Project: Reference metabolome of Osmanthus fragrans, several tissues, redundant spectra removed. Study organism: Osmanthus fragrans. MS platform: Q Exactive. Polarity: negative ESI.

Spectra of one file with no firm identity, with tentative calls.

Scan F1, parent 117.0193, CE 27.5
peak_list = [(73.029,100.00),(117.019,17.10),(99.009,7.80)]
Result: [M-H]- of C4H6O4, probably Succinic acid, O=C(O)CCC(=O)O. Confidence 0.73.
Chance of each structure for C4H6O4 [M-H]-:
Succinic acid, O=C(O)CCC(=O)O (0.73)
none of these (0.27)
Fragment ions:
m/z 73.029 C3H5O2- (CO2 lost)
m/z 99.009 C4H3O3- (H2O lost)
m/z 117.019 precursor

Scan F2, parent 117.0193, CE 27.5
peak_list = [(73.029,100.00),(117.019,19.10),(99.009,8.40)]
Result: [M-H]- of C4H6O4, probably Succinic acid, O=C(O)CCC(=O)O. Confidence 0.73.
Chance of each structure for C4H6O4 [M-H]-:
Succinic acid, O=C(O)CCC(=O)O (0.73)
none of these (0.27)
Fragment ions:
m/z 73.029 C3H5O2- (CO2 lost)
m/z 99.009 C4H3O3- (H2O lost)
m/z 117.019 precursor

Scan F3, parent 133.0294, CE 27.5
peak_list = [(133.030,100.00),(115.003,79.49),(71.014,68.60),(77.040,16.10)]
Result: Likely formula C8H6O2 ([M-H]-, ion C8H5O2-).

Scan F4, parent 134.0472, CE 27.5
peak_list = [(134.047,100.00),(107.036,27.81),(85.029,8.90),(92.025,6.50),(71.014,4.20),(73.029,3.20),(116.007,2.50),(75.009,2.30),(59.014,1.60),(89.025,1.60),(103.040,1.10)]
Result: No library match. No confident formula. Mass differences fit HCN to 107.036. Fragments with one fitting formula: 107.036 C4H3N4-, 92.025 C4H2N3-, 89.025 C3H5O3-, 85.029 C4H5O2-, 75.009 C2H3O3-, 73.029 C3H5O2-, 71.014 C3H3O2-, 59.014 C2H3O2-.

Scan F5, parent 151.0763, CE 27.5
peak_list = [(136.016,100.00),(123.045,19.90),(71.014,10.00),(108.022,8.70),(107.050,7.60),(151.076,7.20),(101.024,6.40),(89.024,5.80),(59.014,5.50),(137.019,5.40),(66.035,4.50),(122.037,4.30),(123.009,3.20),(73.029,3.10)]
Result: Best ion formula, uncertain: C9H11O2-. The call may need more than this one scan. Much of the strong signal is not assigned to this ion.

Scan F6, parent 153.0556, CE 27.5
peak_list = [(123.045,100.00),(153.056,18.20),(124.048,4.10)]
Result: Tentatively Hydroxytyrosol, OCCc1ccc(O)c(O)c1 (C8H10O3, [M-H]-). Confidence 0.67.
Chance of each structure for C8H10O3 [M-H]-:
Hydroxytyrosol, OCCc1ccc(O)c(O)c1 (0.67)
5-hydroxy-2-oxabicyclo[3.3.1]non-7-en-6-one, O=C1C=CC2CC1(O)CCO2 (0.06)
4-hydroxy-4-(2-hydroxyethyl)cyclohexa-2,5-dien-1-one, O=C1C=CC(O)(CCO)C=C1 (0.04)
none of these (0.23)
Fragment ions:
m/z 123.045 C7H7O2- (CH2O lost)
m/z 153.056 precursor

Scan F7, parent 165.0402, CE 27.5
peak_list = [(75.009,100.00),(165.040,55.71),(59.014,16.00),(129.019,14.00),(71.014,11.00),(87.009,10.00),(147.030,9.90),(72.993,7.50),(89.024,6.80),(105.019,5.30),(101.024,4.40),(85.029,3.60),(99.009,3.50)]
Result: [M-H]- of C5H10O6, probably Xylonic acid, O=C(O)C(O)C(O)C(O)CO. Confidence 0.79.
Chance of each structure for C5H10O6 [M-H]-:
Xylonic acid, O=C(O)C(O)C(O)C(O)CO (0.79)
none of these (0.21)
Fragment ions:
m/z 59.014 C2H3O2- acetate or sugar cross-ring ion
m/z 71.014 C3H3O2- (C2H6O4 lost)
m/z 72.993 C2HO3- (C3H8O3 lost)
m/z 75.009 C2H3O3- (C3H6O3 lost)
m/z 87.009 C3H3O3- (C2H6O3 lost)
m/z 89.024 C3H5O3- (C2H4O3 lost)
m/z 101.024 C4H5O3- (CH2O2 + H2O lost)
m/z 105.019 C3H5O4- (C2H4O2 lost)
m/z 129.019 C5H5O4- (2 H2O lost)
m/z 147.030 C5H7O5- (H2O lost)
m/z 165.040 precursor

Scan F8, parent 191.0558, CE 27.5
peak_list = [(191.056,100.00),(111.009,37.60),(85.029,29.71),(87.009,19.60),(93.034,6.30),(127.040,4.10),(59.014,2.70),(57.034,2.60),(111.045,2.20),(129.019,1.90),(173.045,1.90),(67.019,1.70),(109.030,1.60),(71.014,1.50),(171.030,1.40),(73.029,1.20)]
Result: Tentatively Quinic acid, O=C(O)C1(O)CC(O)C(O)C(O)C1 (C7H12O6, [M-H]-). The call may need more than this one scan. Confidence 0.53.
Chance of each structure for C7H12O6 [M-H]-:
Quinic acid, O=C(O)C1(O)CC(O)C(O)C(O)C1 (0.53)
none of these (0.47)
Fragment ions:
m/z 57.034 C3H5O- (C4H6O5 lost)
m/z 59.014 C2H3O2- (C5H8O4 lost)
m/z 67.019 C4H3O- (C3H8O5 lost)
m/z 85.029 C4H5O2- (C3H6O4 lost)
m/z 87.009 C3H3O3- (C4H8O3 lost)
m/z 93.034 C6H5O- (CH6O5 lost)
m/z 109.030 C6H5O2- (CH6O4 lost)
m/z 111.009 C5H3O3- (C2H8O3 lost)
m/z 111.045 C6H7O2- (CH4O4 lost)
m/z 127.040 C6H7O3- (CH2O2 + H2O lost)
m/z 129.019 C5H5O4- (C2H6O2 lost)
m/z 173.045 C7H9O5- (H2O lost)
m/z 191.056 precursor

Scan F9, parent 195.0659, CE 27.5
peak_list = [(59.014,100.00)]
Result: Best ion formula, uncertain: C10H11O4-. Confidence 0.62.
Fragment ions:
m/z 59.014 C2H3O2- (C8H8O2 lost)

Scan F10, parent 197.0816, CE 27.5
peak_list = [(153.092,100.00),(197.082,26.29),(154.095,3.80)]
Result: Best ion formula, uncertain: C10H13O4-. Confidence 0.82.
Fragment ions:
m/z 153.092 C9H13O2- (CO2 lost)
m/z 197.082 precursor

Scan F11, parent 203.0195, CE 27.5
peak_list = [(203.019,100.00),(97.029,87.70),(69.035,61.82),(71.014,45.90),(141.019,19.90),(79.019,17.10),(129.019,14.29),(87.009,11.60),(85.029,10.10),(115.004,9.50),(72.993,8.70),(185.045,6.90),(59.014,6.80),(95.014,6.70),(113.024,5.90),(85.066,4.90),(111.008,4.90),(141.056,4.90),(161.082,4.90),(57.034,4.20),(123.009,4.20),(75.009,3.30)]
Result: Tentatively Daucic acid, O=C(O)C1=CC(O)C(O)C(C(=O)O)O1 (C7H8O7, [M-H]-). Confidence 0.61.
Chance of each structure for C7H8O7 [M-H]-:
Daucic acid, O=C(O)C1=CC(O)C(O)C(C(=O)O)O1 (0.61)
O=C(O)CC(O)C1OC(=O)C(O)=C1O (0.04)
none of these (0.35)
Fragment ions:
m/z 57.034 C3H5O- (C4H2O6 lost)
m/z 59.014 C2H3O2- (C5H4O5 lost)
m/z 69.035 C4H5O- (C3H2O6 lost)
m/z 71.014 C3H3O2- (C4H4O5 lost)
m/z 72.993 C2HO3- (C5H6O4 lost)
m/z 79.019 C5H3O- (C2H4O6 lost)
m/z 85.029 C4H5O2- (C3H2O5 lost)
m/z 87.009 C3H3O3- (C4H4O4 lost)
m/z 95.014 C5H3O2- (C2H4O5 lost)
m/z 97.029 C5H5O2- (C2H2O5 lost)
m/z 111.008 C5H3O3- (C2H4O4 lost)
m/z 113.024 C5H5O3- (C2H2O4 lost)
m/z 115.004 C4H3O4- (C3H4O3 lost)
m/z 129.019 C5H5O4- (C2H2O3 lost)
m/z 141.019 C6H5O4- (CH2O3 lost)
m/z 203.019 precursor

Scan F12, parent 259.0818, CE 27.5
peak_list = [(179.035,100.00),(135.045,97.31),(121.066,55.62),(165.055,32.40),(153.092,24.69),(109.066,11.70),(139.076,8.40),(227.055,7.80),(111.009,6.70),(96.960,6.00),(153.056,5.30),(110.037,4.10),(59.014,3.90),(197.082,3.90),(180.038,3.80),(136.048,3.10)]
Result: Best ion formula, uncertain: C11H15O7-. Confidence 0.86.
Fragment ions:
m/z 109.066 C7H9O- (C4H6O6 lost)
m/z 111.009 C5H3O3- (C6H12O4 lost)
m/z 121.066 C8H9O- (C3H6O6 lost)
m/z 135.045 C8H7O2- (C3H8O5 lost)
m/z 139.076 C8H11O2- (C3H4O5 lost)
m/z 153.056 C8H9O3- (C3H6O4 lost)
m/z 153.092 C9H13O2- (C2H2O5 lost)
m/z 165.055 C9H9O3- (C2H6O4 lost)
m/z 179.035 C9H7O4- (C2H8O3 lost)

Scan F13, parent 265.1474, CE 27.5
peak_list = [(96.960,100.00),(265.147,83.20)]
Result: [M-H]- of C12H26O4S; probably Dodecyl sulfate, CCCCCCCCCCCCOS(=O)(=O)O or a near isomer. Class: Organic sulfuric acids and derivatives. Confidence 0.80.
Chance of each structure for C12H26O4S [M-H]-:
Dodecyl sulfate, CCCCCCCCCCCCOS(=O)(=O)O (0.80)
none of these (0.20)
Fragment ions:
m/z 96.960 HO4S- (C12H24 lost)
m/z 265.147 precursor

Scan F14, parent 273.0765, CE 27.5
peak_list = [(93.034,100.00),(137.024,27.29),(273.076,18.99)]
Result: Likely formula C15H14O5 ([M-H]-, ion C15H13O5-). Confidence 0.78.
Fragment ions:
m/z 93.034 C6H5O- (C9H8O4 lost)
m/z 137.024 C7H5O3- (C8H8O2 lost)
m/z 273.076 precursor

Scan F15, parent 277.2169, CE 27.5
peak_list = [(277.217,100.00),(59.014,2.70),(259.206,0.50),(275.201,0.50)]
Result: Likely formula C18H30O2 ([M-H]-, ion C18H29O2-). Confidence 1.00.
Fragment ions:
m/z 59.014 C2H3O2-
m/z 277.217 precursor

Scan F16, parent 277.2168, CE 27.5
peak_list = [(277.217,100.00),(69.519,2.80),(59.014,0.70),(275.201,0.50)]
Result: Likely formula C18H30O2 ([M-H]-, ion C18H29O2-).

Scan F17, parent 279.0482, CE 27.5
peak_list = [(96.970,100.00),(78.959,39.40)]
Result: Best ion formula, uncertain: C6H16O10P-. Confidence 0.75.
Fragment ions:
m/z 78.959 O3P-
m/z 96.970 H2O4P- (C6H14O6 lost)

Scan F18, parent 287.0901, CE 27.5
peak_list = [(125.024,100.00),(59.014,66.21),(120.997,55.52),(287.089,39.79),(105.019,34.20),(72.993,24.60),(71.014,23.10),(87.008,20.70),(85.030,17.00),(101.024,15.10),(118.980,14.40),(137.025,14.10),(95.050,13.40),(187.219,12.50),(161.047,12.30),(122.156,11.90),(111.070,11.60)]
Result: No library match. No confident formula. Fragments with one fitting formula: 125.024 C6H5O3-, 105.019 C3H5O4-, 101.024 C4H5O3-, 85.030 C4H5O2-, 72.993 C2HO3-, 71.014 C3H3O2-, 59.014 C2H3O2-.

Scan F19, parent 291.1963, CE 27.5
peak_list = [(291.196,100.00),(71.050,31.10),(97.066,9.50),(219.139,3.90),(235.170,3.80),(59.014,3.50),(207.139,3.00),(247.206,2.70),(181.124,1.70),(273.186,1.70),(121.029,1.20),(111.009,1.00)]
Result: Likely the lipid FA 18:4;O (C18H28O3, [M-H]-). Confidence 0.76.
Fragment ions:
m/z 59.014 C2H3O2-
m/z 71.050 C4H7O-
m/z 97.066 C6H9O- (C12H18O2 lost)
m/z 181.124 C11H17O2- (C7H10O lost)
m/z 207.139 C13H19O2- (C5H8O lost)
m/z 219.139 C14H19O2- (C4H8O lost)
m/z 235.170 C15H23O2- (C3H4O lost)
m/z 273.186 C18H25O2- (H2O lost)
m/z 291.196 precursor

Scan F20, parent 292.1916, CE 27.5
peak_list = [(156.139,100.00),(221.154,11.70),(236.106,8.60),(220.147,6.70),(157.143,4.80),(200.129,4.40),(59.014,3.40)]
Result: [M-H]- of C17H27NO3, probably Nonivamide, CCCCCCCCC(=O)NCc1ccc(O)c(OC)c1. Confidence 0.74.
Chance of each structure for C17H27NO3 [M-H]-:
Nonivamide, CCCCCCCCC(=O)NCc1ccc(O)c(OC)c1 (0.74)
Nordihydrocapsaicin, COc1cc(CNC(=O)CCCCCC(C)C)ccc1O (0.16)
none of these (0.10)
Fragment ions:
m/z 156.139 C9H18NO- (*NC(=O)CCCCCCCC)
m/z 221.154 C14H21O2- (C3H5NO lost)

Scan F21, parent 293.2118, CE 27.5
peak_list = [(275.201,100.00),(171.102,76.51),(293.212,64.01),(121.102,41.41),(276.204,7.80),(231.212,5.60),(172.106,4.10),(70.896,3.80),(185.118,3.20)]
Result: The ion is C18H29O3-. Class: Fatty Acyls. Confidence 1.00.
Fragment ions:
m/z 121.102 C9H13- (C9H16O3 lost)
m/z 171.102 C9H15O3- (C9H14 lost)
m/z 231.212 C17H27- (CH2O3 lost)
m/z 293.212 precursor

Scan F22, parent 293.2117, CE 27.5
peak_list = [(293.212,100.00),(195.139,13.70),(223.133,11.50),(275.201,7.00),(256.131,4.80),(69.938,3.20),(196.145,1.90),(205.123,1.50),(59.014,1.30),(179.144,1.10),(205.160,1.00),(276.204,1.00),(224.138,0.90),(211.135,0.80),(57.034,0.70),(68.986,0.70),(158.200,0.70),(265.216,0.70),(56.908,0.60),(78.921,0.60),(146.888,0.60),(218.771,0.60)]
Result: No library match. No confident formula. Mass differences fit H2O to 275.201. Fragments with one fitting formula: 59.014 C2H3O2-, 57.034 C3H5O-.
